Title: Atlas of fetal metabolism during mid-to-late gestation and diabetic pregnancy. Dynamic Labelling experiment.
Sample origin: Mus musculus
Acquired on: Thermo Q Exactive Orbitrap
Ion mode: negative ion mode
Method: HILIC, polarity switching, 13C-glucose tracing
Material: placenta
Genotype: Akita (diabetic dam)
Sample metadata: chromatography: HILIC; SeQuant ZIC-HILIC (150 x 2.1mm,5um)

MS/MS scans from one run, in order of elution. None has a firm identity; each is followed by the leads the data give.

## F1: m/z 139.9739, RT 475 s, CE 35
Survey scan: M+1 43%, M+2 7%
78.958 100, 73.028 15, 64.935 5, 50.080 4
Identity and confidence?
Reads as inorganic or metal-containing ion.

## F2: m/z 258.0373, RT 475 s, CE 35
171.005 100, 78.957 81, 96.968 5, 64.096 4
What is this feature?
Tentative composition C6H13NO8P-. A better scan would help confirm this.

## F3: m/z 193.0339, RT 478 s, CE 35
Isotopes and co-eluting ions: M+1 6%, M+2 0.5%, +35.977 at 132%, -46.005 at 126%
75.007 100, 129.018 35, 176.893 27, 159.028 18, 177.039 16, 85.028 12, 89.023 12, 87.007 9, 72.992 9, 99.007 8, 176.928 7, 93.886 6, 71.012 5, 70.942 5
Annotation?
Tentative composition C6H9O7-. Much of the strong signal is not assigned to this ion.

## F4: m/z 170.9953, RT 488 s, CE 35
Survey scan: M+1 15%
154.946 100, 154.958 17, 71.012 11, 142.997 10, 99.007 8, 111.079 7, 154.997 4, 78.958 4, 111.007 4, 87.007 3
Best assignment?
Reads as inorganic or metal-containing ion.

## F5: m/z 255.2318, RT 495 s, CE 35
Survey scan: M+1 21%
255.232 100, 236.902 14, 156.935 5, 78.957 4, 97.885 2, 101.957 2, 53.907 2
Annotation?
Tentative composition C16H31O2-.

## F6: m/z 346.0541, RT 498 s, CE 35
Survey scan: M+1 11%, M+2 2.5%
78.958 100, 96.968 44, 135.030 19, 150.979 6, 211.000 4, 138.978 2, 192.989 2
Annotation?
Tentative composition C10H13N5O7P-. A better scan would help confirm this. Much of the strong signal is not assigned to this ion.

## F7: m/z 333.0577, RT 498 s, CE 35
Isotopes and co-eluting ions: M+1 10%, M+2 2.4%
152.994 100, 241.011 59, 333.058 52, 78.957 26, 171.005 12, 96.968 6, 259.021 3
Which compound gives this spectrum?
Tentative composition C9H18O11P-. This ion alone may not settle the call. Much of the strong signal is not assigned to this ion.

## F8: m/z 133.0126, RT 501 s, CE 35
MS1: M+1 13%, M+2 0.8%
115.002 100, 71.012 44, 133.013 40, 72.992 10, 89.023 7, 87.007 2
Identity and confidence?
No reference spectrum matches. No confident formula. Precursor loses H2O to 115.002, C2H4O2 to 72.992.

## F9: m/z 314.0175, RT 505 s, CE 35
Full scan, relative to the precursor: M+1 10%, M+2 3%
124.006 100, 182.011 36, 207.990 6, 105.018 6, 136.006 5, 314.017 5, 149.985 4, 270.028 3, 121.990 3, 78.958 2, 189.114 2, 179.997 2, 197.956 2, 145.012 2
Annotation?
Tentative composition C8H12NO10S-. Much of the strong signal is not assigned to this ion.

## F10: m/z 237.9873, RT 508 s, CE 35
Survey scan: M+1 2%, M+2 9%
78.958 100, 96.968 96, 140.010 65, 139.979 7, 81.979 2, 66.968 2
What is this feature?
Reads as inorganic or metal-containing ion.

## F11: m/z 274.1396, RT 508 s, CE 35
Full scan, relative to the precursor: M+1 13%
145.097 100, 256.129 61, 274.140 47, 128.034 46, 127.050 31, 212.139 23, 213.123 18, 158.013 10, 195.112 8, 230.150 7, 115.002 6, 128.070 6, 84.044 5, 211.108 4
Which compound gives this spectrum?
Tentative composition C11H20N3O5-. This spectrum alone may not be enough to confirm it.

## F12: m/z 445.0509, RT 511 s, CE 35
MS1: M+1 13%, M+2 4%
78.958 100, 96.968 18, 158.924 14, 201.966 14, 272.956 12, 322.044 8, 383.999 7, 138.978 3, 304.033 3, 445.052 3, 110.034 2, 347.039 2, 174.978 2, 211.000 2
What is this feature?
[M-H]- of C11H20N4O11P2, probably Cdp-ethanolamine, NCCOP(=O)(O)OP(=O)(O)OCC1OC(n2ccc(N)nc2=O)C(O)C1O. Much of the strong signal is not assigned to this ion.

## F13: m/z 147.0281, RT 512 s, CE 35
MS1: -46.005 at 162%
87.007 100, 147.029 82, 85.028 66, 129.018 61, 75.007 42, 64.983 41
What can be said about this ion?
Ion formula C5H7O5-; adduct and structure open.

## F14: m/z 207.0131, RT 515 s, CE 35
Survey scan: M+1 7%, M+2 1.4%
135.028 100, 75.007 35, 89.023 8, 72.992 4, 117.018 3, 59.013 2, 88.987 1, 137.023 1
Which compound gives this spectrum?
Tentative composition C6H7O8-. A better scan would help confirm this. Much of the strong signal is not assigned to this ion.

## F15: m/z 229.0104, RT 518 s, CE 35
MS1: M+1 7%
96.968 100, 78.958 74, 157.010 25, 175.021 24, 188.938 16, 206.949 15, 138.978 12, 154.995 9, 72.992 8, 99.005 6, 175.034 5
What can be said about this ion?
Tentative composition C5H10O8P-. This ion alone may not settle the call. Much of the strong signal is not assigned to this ion.

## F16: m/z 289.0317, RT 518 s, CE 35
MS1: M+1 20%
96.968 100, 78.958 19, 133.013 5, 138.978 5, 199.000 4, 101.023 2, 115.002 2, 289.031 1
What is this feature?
Likely formula C7H15O10P ([M-H]-, ion C7H14O10P-). Much of the strong signal is not assigned to this ion.

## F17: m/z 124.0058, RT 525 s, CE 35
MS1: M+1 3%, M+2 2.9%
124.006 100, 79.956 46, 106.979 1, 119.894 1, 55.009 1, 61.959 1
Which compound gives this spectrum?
Reads as inorganic or metal-containing ion. A better scan would help confirm this.

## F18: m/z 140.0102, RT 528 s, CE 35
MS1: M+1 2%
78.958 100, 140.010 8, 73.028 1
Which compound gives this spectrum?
Ion formula C2H7NO4P-; adduct and structure open. Much of the strong signal is not assigned to this ion.

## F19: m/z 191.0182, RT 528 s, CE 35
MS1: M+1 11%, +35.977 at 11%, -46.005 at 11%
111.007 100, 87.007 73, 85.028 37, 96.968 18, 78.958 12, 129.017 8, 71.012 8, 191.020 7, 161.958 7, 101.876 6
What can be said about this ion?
Ion formula C6H7O7-; adduct and structure open. A better scan would help confirm this. Much of the strong signal is not assigned to this ion.

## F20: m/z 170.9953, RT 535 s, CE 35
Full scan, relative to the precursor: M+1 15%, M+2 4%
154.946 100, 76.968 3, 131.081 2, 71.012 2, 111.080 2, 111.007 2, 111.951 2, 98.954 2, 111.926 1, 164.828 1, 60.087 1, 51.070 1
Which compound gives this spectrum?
Reads as inorganic or metal-containing ion.

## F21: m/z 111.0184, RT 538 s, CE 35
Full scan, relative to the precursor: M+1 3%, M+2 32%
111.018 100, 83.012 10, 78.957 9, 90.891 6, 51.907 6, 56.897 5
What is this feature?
Reads as inorganic or metal-containing ion.

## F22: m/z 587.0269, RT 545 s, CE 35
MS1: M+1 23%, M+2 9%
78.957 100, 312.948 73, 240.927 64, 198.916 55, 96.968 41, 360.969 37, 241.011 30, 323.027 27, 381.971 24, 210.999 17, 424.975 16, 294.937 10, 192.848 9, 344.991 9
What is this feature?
Reads as inorganic or metal-containing ion.

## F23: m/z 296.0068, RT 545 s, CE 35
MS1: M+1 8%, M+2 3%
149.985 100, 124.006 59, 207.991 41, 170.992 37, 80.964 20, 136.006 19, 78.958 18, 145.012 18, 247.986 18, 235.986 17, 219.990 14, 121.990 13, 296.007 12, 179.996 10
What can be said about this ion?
Ion formula C8H10NO9S-; adduct and structure open.

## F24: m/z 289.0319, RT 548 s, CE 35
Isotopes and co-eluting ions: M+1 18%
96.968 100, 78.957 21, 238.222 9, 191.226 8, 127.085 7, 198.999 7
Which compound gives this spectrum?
Likely formula C7H15O10P ([M-H]-, ion C7H14O10P-). Much of the strong signal is not assigned to this ion.

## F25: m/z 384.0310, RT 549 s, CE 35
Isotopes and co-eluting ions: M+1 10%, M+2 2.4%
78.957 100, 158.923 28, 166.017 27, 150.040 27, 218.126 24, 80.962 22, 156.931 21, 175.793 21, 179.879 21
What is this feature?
Reads as inorganic or metal-containing ion.

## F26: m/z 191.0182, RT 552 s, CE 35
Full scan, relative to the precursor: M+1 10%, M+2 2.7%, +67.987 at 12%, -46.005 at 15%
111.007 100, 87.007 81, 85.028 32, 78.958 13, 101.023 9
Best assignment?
Tentative composition C6H7O7-. A better scan would help confirm this. Much of the strong signal is not assigned to this ion.

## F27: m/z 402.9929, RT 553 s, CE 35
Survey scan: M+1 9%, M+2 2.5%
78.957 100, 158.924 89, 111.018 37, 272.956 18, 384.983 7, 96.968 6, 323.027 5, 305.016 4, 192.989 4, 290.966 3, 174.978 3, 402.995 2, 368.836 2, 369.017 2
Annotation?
[M-H]- of C9H14N2O12P2, probably Uridine 5'-diphosphate, O=c1ccn(C2OC(COP(=O)(O)OP(=O)(O)O)C(O)C2O)c(=O)[nH]1. Much of the strong signal is not assigned to this ion.

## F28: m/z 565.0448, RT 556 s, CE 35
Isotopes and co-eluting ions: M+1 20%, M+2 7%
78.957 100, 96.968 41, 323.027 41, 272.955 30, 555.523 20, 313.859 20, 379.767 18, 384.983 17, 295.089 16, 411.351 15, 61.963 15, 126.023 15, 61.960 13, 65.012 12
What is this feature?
Ion formula C15H23N2O17P2-; adduct and structure open. Much of the strong signal is not assigned to this ion.

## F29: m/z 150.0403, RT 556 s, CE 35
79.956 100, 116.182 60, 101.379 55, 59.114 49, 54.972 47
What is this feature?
Tentative composition C4H8NO5-. This ion alone may not settle the call. Much of the strong signal is not assigned to this ion.
